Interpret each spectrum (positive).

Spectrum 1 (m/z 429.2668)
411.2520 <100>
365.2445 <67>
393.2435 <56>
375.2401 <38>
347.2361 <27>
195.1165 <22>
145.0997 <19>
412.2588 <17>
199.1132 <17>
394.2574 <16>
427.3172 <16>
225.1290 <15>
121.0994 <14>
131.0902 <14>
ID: Precursor loses 2 H2O to 393.2435. Retention 4.5 min.

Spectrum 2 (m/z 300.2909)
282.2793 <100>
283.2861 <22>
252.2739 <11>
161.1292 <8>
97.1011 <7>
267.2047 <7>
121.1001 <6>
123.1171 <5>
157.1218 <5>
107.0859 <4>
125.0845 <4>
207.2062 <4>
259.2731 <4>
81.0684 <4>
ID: C18H38NO2+; most likely C18H37NO2 as [M+H]+. No structure assigned. Retention 5.8 min.
Peaks:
282.2793 = C18H36NO+ loss of H2O
157.1218 = C9H17O2+
123.1171 = C9H15+
121.1001 = C9H13+
97.1011 = C7H13+

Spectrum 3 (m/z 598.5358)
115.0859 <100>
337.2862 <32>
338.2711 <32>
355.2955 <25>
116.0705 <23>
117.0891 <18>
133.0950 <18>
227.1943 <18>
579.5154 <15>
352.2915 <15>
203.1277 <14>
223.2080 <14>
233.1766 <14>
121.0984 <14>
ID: Small ions: 116.0705 C5H10NO2+, 115.0859 C5H11N2O+. Retention 8.5 min.

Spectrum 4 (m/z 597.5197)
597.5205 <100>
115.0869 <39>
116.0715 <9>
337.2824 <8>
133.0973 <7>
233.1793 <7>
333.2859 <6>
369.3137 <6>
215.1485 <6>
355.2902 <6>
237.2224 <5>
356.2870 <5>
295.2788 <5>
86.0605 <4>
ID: [M+H]+ of C35H68N2O5; probably NAOrn 14:0/16:0, CCCCCCCCCCCCCC(=O)OC(CCCCCCCC)CCCCCCC(=O)NC(CCCN)C(=O)O or a near isomer. Retention 9.1 min.
Peaks:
597.5205 = precursor
337.2824 = C20H37N2O2+
115.0869 = C5H11N2O+
86.0605 = C4H8NO+

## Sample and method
Organism: Homo sapiens
Instrument: maXis impact HD
Preparation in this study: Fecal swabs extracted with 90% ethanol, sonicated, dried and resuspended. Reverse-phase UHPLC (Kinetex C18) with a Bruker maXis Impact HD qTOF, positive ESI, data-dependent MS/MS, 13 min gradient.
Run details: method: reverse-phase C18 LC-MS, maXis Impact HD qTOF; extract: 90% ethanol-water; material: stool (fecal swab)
Data set: American Gut Phase 1 - Metabolomics
